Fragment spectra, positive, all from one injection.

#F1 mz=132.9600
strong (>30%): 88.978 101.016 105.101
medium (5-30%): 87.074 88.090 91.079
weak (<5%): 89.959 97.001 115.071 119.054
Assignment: Likely inorganic or metal-containing ion. A better scan would help confirm this. Elutes at 11.0 min.

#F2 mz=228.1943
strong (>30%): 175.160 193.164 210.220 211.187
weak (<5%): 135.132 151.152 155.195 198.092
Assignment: Ion formula probably C13H26NO2+. A better scan would help confirm this. Much of the strong signal is not assigned to this ion. Elutes at 11.1 min.

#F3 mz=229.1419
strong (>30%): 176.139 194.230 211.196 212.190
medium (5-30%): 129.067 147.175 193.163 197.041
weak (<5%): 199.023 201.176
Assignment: Ion formula probably C12H21O4+. A better scan would help confirm this. Much of the strong signal is not assigned to this ion. Elutes at 11.1 min.

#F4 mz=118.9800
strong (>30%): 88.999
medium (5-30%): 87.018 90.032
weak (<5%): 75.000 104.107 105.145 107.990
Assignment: Likely inorganic or metal-containing ion. A better scan would help confirm this. Elutes at 10.8 min.

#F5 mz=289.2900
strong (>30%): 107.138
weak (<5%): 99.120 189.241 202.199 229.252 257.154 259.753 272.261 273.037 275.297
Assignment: Ion formula probably C17H38NO2+. The selected precursor is its M+1 isotope peak. Elutes at 11.1 min.

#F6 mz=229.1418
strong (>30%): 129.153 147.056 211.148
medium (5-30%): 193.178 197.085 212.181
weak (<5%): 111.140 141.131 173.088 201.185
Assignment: Ion formula probably C12H21O4+. A better scan would help confirm this. Much of the strong signal is not assigned to this ion. Elutes at 10.9 min.

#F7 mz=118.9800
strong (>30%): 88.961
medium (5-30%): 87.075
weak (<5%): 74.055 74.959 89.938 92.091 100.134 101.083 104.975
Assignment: Likely inorganic or metal-containing ion. A better scan would help confirm this. Elutes at 10.9 min.

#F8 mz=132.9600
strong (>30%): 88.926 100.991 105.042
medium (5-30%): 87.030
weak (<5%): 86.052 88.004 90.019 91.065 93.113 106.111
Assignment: Likely inorganic or metal-containing ion. A better scan would help confirm this. Elutes at 11.0 min.

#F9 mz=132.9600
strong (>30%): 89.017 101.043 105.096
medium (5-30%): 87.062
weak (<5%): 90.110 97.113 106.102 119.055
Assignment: Likely inorganic or metal-containing ion. A better scan would help confirm this. Elutes at 11.1 min.

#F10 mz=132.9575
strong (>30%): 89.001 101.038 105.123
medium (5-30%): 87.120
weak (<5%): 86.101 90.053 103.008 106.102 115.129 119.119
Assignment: Likely inorganic or metal-containing ion. A better scan would help confirm this. Elutes at 10.8 min.

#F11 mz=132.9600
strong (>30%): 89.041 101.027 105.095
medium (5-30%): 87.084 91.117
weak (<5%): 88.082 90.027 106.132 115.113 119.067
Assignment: Likely inorganic or metal-containing ion. A better scan would help confirm this. Elutes at 11.0 min.

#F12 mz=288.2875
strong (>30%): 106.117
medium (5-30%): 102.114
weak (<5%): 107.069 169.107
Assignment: Ion formula probably C17H38NO2+. A better scan would help confirm this. Much of the strong signal is not assigned to this ion. Elutes at 11.1 min.

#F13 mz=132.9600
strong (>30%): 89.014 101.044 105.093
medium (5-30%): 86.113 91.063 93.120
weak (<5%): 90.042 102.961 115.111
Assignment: Likely inorganic or metal-containing ion. A better scan would help confirm this. Elutes at 10.9 min.

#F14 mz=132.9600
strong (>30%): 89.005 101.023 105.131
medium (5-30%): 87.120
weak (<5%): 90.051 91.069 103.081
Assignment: Likely inorganic or metal-containing ion. A better scan would help confirm this. Elutes at 11.0 min.

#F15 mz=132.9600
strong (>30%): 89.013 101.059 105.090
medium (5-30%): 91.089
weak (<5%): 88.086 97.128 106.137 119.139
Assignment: Likely inorganic or metal-containing ion. A better scan would help confirm this. Elutes at 11.1 min.

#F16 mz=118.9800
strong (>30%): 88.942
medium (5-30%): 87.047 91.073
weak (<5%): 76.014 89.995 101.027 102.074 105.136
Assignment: Likely inorganic or metal-containing ion. A better scan would help confirm this. Elutes at 10.9 min.

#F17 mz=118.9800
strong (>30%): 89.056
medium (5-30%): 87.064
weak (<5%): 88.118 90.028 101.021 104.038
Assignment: Likely inorganic or metal-containing ion. A better scan would help confirm this. Elutes at 11.0 min.

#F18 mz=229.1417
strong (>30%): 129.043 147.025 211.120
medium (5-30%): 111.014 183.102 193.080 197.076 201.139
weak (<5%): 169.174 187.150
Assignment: Ion formula probably C12H21O4+. A better scan would help confirm this. Much of the strong signal is not assigned to this ion. Elutes at 10.9 min.

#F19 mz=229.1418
strong (>30%): 129.069 [C10H9+] 147.045 211.132 [C12H19O3+ (loss of H2O)]
medium (5-30%): 111.059 141.070 [C11H9+ (loss of CH12O4)] 173.071 193.113 197.098 201.080
weak (<5%): 183.182
Assignment: Ion formula probably C12H21O4+. A better scan would help confirm this. Elutes at 10.9 min.

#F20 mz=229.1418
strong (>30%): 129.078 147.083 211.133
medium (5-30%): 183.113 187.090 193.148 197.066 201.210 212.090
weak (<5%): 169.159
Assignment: Ion formula probably C12H21O4+. A better scan would help confirm this. Much of the strong signal is not assigned to this ion. Elutes at 10.9 min.

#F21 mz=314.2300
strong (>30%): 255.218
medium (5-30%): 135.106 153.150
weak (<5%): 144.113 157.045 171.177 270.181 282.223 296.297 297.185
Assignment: Ion formula probably C17H32NO4+. A better scan would help confirm this. Elutes at 10.8 min.

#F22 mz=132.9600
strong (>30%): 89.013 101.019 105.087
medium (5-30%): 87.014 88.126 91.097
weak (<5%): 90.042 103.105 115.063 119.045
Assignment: Likely inorganic or metal-containing ion. A better scan would help confirm this. Elutes at 11.0 min.

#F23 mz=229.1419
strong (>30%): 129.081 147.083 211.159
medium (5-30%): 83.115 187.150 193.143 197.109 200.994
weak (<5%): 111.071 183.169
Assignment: Ion formula probably C12H21O4+. A better scan would help confirm this. Much of the strong signal is not assigned to this ion. Elutes at 10.9 min.

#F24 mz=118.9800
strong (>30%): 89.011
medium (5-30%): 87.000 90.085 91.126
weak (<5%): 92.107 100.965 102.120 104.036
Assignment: Likely inorganic or metal-containing ion. A better scan would help confirm this. Elutes at 10.8 min.

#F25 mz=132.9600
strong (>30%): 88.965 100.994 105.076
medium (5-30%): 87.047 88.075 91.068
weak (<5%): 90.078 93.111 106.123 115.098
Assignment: Likely inorganic or metal-containing ion. A better scan would help confirm this. Elutes at 11.0 min.

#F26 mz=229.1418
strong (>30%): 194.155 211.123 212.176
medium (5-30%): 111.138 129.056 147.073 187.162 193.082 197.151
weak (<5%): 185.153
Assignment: Ion formula probably C12H21O4+. A better scan would help confirm this. Much of the strong signal is not assigned to this ion. Elutes at 11.1 min.

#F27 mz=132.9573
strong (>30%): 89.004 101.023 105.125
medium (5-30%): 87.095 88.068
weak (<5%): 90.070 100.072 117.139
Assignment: Likely inorganic or metal-containing ion. A better scan would help confirm this. Elutes at 10.9 min.

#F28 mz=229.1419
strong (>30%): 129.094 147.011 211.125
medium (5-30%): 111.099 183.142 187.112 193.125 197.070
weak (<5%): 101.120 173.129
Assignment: Ion formula probably C12H21O4+. A better scan would help confirm this. Much of the strong signal is not assigned to this ion. Elutes at 10.9 min.

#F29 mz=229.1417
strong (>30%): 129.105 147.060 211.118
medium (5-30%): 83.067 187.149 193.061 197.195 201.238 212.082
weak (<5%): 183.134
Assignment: Ion formula probably C12H21O4+. A better scan would help confirm this. Much of the strong signal is not assigned to this ion. Elutes at 11.0 min.

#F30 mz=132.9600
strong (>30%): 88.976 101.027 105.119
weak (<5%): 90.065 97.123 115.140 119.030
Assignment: Likely inorganic or metal-containing ion. A better scan would help confirm this. Elutes at 10.9 min.

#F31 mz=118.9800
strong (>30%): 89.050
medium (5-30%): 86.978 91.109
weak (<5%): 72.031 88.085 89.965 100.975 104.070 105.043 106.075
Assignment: Likely inorganic or metal-containing ion. A better scan would help confirm this. Elutes at 10.9 min.

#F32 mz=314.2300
strong (>30%): 255.196 [C15H27O3+ (loss of C2H5NO)]
medium (5-30%): 135.134 153.131
weak (<5%): 107.095 144.128 281.320 282.347 287.187 296.303 297.233
Assignment: Ion formula probably C17H32NO4+. A better scan would help confirm this. Elutes at 10.9 min.

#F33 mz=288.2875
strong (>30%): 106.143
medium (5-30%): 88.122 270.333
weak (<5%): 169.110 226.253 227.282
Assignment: Ion formula probably C17H38NO2+. A better scan would help confirm this. Much of the strong signal is not assigned to this ion. Elutes at 11.0 min.

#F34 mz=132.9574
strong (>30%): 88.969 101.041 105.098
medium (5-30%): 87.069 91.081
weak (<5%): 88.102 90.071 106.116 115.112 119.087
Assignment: Likely inorganic or metal-containing ion. A better scan would help confirm this. Elutes at 10.8 min.

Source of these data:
Source: Homo sapiens
MS platform: LTQ Orbitrap Velos (Thermo Scientific)
Preparation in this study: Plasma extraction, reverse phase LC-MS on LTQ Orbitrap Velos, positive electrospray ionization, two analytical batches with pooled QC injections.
Sample: material: maternal plasma
Dataset: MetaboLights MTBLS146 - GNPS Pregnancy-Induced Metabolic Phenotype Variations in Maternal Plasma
Keywords: Homo sapiens
Repository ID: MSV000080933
